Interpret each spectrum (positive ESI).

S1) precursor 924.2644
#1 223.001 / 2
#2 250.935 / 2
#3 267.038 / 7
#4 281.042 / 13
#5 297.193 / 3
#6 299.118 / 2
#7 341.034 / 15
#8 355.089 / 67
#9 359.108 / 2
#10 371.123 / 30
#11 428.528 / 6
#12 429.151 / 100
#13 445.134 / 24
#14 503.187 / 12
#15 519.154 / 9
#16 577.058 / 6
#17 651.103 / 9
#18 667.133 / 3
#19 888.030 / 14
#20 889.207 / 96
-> Reads as siloxane background ion. This scan alone may not settle the call. It comes off at 3264 s.

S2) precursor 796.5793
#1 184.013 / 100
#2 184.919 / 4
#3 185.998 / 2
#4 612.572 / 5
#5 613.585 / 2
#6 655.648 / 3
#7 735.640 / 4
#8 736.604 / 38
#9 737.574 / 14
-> Tentative composition C45H83NO8P+. This scan alone may not settle the call. It comes off at 3288 s.
Assigned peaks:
- 612.572: C41H74NO2+

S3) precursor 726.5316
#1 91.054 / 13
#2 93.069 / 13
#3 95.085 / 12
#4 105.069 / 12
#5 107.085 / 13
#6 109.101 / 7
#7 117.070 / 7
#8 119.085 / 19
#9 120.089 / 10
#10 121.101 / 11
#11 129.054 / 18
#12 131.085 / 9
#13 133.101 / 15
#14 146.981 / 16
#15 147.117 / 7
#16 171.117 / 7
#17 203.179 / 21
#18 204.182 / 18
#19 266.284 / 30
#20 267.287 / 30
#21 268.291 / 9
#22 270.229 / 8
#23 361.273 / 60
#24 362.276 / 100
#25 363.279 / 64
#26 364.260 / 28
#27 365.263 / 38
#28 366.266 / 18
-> Tentative composition C41H75NO7P+. What was isolated is the M+2 isotope of that ion. It comes off at 3326 s.

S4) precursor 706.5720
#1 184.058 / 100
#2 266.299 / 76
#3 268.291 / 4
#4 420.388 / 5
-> Tentative composition C39H81NO7P+. This scan alone may not settle the call. It comes off at 3336 s.

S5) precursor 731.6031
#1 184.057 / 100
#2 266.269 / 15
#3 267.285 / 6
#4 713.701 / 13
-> Tentative composition C41H84N2O6P+. This scan alone may not settle the call. Much of the strong signal is not assigned to this ion. It comes off at 3291 s.

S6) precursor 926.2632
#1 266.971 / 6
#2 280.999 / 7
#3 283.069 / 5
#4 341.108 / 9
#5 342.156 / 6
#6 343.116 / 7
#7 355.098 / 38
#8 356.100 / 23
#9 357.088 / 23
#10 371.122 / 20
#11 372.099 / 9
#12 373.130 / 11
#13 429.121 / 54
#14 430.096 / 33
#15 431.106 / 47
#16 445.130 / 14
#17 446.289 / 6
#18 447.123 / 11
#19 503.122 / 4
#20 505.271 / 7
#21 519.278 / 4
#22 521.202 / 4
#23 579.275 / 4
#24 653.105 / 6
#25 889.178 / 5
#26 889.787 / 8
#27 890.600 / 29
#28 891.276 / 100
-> Reads as siloxane background ion. This scan alone may not settle the call. It comes off at 3265 s.

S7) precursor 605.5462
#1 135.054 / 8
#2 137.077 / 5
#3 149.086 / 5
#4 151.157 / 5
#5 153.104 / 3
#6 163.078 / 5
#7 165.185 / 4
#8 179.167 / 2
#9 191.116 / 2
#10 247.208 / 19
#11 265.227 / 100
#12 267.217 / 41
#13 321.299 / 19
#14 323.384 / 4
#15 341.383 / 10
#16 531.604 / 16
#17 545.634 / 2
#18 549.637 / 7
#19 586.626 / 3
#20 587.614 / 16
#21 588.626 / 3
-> Composition C39H73O4+; not identified further. This scan alone may not settle the call. It comes off at 3308 s.

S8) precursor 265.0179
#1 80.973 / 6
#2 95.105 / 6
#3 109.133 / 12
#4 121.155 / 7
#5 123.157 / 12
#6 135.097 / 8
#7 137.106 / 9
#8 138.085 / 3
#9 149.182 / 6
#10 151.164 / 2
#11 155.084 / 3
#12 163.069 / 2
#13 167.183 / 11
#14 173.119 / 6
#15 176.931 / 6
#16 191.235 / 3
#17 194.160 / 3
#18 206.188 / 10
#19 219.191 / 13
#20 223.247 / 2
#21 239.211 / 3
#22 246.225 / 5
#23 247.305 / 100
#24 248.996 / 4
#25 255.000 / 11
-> Reads as inorganic or metal-containing ion. This scan alone may not settle the call. It comes off at 3342 s.

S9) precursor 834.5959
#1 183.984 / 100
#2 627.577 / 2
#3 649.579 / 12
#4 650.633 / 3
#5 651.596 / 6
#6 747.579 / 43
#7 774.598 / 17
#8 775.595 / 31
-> Tentative composition C48H85NO8P+. This scan alone may not settle the call. It comes off at 3285 s.

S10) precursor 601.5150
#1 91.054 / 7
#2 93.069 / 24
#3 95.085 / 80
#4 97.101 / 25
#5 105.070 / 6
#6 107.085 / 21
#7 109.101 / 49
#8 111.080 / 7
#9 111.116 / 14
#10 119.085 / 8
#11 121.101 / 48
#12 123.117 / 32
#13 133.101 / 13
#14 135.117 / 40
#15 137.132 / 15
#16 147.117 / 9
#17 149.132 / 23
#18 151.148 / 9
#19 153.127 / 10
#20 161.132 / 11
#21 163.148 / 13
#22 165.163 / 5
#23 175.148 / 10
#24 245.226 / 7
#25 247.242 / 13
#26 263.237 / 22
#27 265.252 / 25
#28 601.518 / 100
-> Ion C39H69O4+, likely [M+H-H2O]+ of C39H70O5; structure open. It comes off at 3270 s.
Assigned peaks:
- 601.518: precursor
- 265.252: C18H33O+
- 263.237: C18H31O+
- 247.242: C18H31+
- 245.226: C18H29+
- 175.148: C13H19+
- 165.163: C12H21+
- 163.148: C12H19+
- 161.132: C12H17+
- 153.127: C10H17O+
- 151.148: C11H19+
- 149.132: C11H17+
- 147.117: C11H15+
- 137.132: C10H17+
- 135.117: C10H15+
- 133.101: C10H13+
- 123.117: C9H15+
- 121.101: C9H13+
- 119.085: C9H11+
- 111.116: C8H15+
- 111.080: C7H11O+
- 109.101: C8H13+
- 107.085: C8H11+
- 105.070: C8H9+
- 97.101: C7H13+
- 95.085: C7H11+
- 93.069: C7H9+
- 91.054: C7H7+

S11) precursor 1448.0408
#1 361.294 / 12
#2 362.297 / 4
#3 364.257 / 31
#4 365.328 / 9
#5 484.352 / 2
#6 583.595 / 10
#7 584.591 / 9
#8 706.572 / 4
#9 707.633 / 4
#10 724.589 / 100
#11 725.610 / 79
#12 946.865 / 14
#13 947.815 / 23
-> Tentative composition C82H149N2O14P2+. This ion alone may not settle the call. Much of the strong signal is not assigned to this ion. It comes off at 3328 s.

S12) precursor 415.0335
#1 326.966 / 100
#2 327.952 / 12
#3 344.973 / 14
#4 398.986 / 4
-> Reads as inorganic or metal-containing ion. It comes off at 3340 s.

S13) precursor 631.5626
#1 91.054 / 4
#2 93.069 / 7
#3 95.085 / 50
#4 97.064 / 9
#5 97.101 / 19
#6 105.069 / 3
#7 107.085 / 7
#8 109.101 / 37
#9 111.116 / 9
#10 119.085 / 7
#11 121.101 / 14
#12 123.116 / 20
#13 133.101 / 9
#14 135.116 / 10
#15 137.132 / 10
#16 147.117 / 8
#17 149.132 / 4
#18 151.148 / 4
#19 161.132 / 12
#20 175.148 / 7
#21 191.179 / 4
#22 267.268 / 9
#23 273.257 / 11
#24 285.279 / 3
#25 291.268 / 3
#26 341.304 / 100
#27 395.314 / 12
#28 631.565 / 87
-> Ion C41H75O4+, likely [M+H-H2O]+ of C41H76O5; structure open. It comes off at 3275 s.
Assigned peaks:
- 631.565: precursor
- 395.314: C24H43O4+
- 341.304: C21H41O3+
- 273.257: C20H33+
- 267.268: C18H35O+
- 175.148: C13H19+
- 161.132: C12H17+
- 147.117: C11H15+
- 137.132: C10H17+
- 135.116: C10H15+
- 133.101: C10H13+
- 123.116: C9H15+
- 121.101: C9H13+
- 119.085: C9H11+
- 111.116: C8H15+
- 109.101: C8H13+
- 107.085: C8H11+
- 97.101: C7H13+
- 97.064: C6H9O+
- 95.085: C7H11+
- 93.069: C7H9+
- 91.054: C7H7+

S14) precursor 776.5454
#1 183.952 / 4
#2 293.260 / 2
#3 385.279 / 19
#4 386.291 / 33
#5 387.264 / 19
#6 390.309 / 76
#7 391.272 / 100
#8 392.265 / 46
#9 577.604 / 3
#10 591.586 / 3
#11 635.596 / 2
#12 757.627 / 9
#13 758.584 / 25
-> Tentative composition C45H77NO7P+. What was isolated is the M+2 isotope of that ion. It comes off at 3309 s.

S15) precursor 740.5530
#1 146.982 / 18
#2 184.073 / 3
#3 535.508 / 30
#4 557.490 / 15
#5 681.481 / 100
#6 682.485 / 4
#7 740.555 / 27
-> A weak lead: PC O-32:1, C40H80NO7P, [M+Na]+. It comes off at 3299 s.
Assigned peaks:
- 740.555: precursor
- 681.481: C37H71NaO7P+ loss of C3H9N
- 535.508: C35H67O3+
- 146.982: C2H5NaO4P+

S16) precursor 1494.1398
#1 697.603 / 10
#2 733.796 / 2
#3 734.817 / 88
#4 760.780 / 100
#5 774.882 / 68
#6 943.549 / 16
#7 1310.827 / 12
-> Tentative composition C80H164N2NaO16P2+. This ion alone may not settle the call. Much of the strong signal is not assigned to this ion. It comes off at 3314 s.

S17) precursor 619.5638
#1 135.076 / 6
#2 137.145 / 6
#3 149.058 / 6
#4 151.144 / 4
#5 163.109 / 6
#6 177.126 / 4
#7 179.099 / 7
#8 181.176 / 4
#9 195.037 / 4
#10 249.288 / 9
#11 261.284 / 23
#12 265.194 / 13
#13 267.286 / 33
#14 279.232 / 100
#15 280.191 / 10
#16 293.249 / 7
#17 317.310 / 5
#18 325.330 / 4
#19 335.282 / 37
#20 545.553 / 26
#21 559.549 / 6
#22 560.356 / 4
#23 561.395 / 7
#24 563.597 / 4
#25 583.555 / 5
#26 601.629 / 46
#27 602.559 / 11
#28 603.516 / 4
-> Composition C40H75O4+; not identified further. This scan alone may not settle the call. It comes off at 3273 s.

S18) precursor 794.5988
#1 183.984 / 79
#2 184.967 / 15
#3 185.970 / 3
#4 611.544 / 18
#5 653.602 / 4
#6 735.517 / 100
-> Tentative composition C46H85NO7P+. This scan alone may not settle the call. It comes off at 3282 s.

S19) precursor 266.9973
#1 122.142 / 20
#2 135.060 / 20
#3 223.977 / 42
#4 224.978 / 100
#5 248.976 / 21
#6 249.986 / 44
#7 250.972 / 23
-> Reads as inorganic or metal-containing ion. This scan alone may not settle the call. It comes off at 3345 s.

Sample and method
Species: Homo sapiens
MS platform: LTQ Orbitrap Velos
Preparation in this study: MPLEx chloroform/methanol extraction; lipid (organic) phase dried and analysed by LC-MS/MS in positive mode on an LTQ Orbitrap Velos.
This injection: time: 3 hours; material: Calu-3 2B4 cells; treatment: MERS-CoV delta16 mutant infection; method: lipidomics, positive mode
Data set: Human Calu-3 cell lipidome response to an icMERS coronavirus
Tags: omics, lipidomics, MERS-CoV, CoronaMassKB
